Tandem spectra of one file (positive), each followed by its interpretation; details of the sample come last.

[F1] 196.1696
m/z 81.0701 [3] [C6H9+]  93.0700 [4] [C7H9+]  95.0492 [3] [C6H7O+]  97.1012 [4] [C7H13+ loss of C5H9NO]  112.1122 [3] [C7H14N+ loss of C5H8O]  113.9637 [20]  131.9742 [14]  161.1326 [4] [C12H17+ loss of H2O + NH3]  178.1591 [7] [C12H20N+ loss of H2O]  196.1697 [100] [precursor].
Best ion formula, uncertain: C12H22NO+. Estimated probability 0.53. Retention time: 3.3 min.

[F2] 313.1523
m/z 84.9598 [3]  192.9109 [8]  210.9216 [6]  220.9057 [6]  238.9161 [5]  248.9007 [13]  266.9111 [12]  277.1317 [6]  295.1417 [47] [C16H20N2NaO2+ loss of H2O]  313.1524 [100] [precursor].
Ion C16H22N2NaO3+, likely [M+Na]+ of C16H22N2O3; structure open. Estimated probability 0.75. Retention time: 2.1 min.
Possible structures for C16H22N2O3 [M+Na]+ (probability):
  Procaterol, CCC(NC(C)C)C(O)c1ccc(O)c2nc(O)ccc12 22%
  CC1CC2C(O)c3[nH]c(=O)ccc3C3(C1)NCCCC23O (in silico) 4%
  not listed 74%

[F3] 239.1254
m/z 107.0858 [1] [C8H11+]  123.0805 [2] [C8H11O+]  139.0752 [1] [C8H11O2+]  179.1066 [2] [C11H15O2+ loss of H5NaO2]  181.0857 [2]  203.1064 [1]  207.0992 [11] [C10H16NaO3+ loss of CH4O]  221.1162 [4]  222.0586 [4]  239.1254 [100] [precursor].
Best ion formula, uncertain: C11H20NaO4+. Estimated probability 0.81. Retention time: 4.3 min.

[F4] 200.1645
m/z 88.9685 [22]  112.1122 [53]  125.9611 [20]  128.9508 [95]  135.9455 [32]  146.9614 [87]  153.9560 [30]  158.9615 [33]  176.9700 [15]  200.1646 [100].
Best ion formula, uncertain: C11H22NO2+. Possibly formed in the source. Some main peaks are unassigned, so the spectrum may be mixed. Retention time: 3.2 min.

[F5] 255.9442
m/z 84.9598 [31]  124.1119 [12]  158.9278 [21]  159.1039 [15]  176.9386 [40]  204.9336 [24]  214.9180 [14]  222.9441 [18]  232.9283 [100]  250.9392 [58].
Reads as inorganic or metal-containing ion. Estimated probability 0.80. Retention time: 3.5 min.

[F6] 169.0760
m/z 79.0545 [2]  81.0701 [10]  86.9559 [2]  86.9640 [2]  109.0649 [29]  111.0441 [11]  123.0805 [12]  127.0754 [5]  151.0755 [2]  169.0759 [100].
The ion is C11H9N2+. Possibly formed in the source. Retention time: 4.0 min.

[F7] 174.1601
m/z 97.1014 [4] [C7H13+ loss of CH7N3O]  114.1278 [46] [C7H16N+ loss of CH4N2O]  122.0191 [7]  123.0228 [3]  132.1381 [10] [C7H18NO+ loss of CH2N2]  148.9771 [4]  150.0143 [9]  151.0179 [10]  156.1496 [16] [C8H18N3+ loss of H2O]  174.1602 [100] [precursor].
Best ion formula, uncertain: C8H20N3O+. This spectrum alone may not be enough to confirm it. Estimated probability 0.76. Retention time: 4.0 min.
Possible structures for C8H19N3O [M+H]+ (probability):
  2-(6-hydroxyheptyl)guanidine, CC(O)CCCCCN=C(N)N 7%
  2-(3-hydroxyheptyl)guanidine, CCCCC(O)CCN=C(N)N 6%
  not listed 87%

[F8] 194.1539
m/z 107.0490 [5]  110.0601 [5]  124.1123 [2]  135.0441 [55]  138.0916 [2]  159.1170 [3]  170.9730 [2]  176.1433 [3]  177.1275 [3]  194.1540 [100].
Best ion formula, uncertain: C12H20NO+. Possibly formed in the source. Retention time: 3.5 min.

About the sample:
Source given for the study: environmental samples
MS platform: Q Exactive
Setting: oxycline
Method: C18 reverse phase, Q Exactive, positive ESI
Extract: solid phase extraction (PPL), methanol
Material: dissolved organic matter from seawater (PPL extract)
Project: Lab ETNP 2017 and 2018
MassIVE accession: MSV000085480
